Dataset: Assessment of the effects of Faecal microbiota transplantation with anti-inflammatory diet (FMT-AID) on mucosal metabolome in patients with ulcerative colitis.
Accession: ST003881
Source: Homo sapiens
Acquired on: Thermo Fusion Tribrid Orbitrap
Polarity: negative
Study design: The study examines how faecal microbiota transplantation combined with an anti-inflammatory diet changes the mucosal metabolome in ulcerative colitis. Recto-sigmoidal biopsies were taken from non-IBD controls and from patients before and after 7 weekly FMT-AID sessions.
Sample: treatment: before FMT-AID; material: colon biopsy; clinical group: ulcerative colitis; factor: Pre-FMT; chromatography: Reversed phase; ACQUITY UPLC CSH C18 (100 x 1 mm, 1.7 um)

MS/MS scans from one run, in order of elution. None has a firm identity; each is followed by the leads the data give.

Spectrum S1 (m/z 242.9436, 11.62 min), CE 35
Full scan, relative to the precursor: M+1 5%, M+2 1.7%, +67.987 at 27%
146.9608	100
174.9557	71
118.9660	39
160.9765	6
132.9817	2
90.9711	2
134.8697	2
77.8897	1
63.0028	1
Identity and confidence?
Reads as inorganic or metal-containing ion.

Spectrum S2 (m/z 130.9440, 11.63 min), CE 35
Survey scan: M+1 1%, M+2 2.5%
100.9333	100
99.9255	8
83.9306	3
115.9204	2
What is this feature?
Reads as inorganic or metal-containing ion.

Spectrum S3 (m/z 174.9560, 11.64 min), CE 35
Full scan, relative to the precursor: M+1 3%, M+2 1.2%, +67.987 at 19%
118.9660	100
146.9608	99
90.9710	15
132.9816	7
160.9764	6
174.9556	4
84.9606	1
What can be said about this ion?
Likely calcium adduct ion: CaC3H3O6-.

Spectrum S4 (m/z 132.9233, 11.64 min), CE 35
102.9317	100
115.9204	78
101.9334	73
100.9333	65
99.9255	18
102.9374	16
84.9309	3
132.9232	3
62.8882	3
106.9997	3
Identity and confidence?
Reads as inorganic or metal-containing ion.

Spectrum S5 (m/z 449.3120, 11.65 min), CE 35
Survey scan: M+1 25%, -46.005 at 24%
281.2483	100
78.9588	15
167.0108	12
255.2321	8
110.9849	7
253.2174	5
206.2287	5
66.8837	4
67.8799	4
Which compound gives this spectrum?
Tentative composition C23H45O8-. Another ion of the same compound would help confirm this.
Assigned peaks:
  281.2483 = C18H33O2- (loss of C5H12O6)
  255.2321 = C16H31O2- (loss of C7H14O6)
  253.2174 = C16H29O2- (loss of C7H16O6)

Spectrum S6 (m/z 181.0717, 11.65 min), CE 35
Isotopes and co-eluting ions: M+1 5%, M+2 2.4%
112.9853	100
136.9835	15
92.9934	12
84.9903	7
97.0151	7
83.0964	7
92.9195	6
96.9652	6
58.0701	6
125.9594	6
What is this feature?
Tentative composition C6H13O6-. Some main peaks are unassigned, so the spectrum may be mixed.

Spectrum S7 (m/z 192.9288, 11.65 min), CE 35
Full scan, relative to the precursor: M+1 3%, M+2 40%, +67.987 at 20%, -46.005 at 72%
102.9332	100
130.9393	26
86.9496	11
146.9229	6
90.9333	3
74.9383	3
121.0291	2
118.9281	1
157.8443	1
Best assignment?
Reads as inorganic or metal-containing ion.

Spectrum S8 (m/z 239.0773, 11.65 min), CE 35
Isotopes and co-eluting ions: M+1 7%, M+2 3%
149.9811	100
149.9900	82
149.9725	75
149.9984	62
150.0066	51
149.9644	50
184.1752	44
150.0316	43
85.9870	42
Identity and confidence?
The ion is C8H15O8-. A better scan would help confirm this. Some main peaks are unassigned, so the spectrum may be mixed.

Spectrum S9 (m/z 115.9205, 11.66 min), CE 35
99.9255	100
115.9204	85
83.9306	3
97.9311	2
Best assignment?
Reads as inorganic or metal-containing ion. A better scan would help confirm this.

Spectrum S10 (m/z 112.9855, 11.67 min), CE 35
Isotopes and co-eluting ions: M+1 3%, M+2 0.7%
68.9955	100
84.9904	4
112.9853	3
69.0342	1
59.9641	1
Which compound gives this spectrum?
[M-H]- of C2HF3O2, probably Trifluoroacetic acid, O=C(O)C(F)(F)F. Likely class: Carboxylic acids and derivatives.
Assigned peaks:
  112.9853 = C2F3O2- (precursor)
  68.9955 = CF3- (loss of CO2)
Structure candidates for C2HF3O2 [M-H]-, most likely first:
  Trifluoroacetic acid, O=C(O)C(F)(F)F: 81%
  not listed: 19%

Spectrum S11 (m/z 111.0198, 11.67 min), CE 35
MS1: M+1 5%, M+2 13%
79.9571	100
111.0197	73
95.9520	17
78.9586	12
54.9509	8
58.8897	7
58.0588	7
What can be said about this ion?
Reads as inorganic or metal-containing ion.

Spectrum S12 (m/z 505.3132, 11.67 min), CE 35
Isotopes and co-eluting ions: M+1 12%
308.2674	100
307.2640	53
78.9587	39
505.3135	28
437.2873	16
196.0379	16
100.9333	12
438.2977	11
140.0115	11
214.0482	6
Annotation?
The ion is C25H47NO7P-. Likely class: Glycerophospholipids. The selected precursor is its M+1 isotope peak.

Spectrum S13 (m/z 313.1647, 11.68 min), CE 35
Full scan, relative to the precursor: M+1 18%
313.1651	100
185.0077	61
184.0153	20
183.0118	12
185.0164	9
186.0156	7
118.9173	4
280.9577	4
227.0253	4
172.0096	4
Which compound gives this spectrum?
Tentative composition C17H27O3S-. The selected precursor is its M+2 isotope peak.

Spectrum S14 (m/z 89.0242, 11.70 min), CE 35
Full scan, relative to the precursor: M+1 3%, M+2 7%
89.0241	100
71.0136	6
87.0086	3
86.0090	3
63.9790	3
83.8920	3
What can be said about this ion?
Tentative composition C3H5O3-. May be an in-source fragment.

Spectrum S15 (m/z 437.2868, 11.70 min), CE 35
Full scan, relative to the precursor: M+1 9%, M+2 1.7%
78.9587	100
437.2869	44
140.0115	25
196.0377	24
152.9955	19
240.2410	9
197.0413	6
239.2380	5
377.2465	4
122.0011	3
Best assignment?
The ion is C21H43NO6P-. The selected precursor is its M+1 isotope peak.
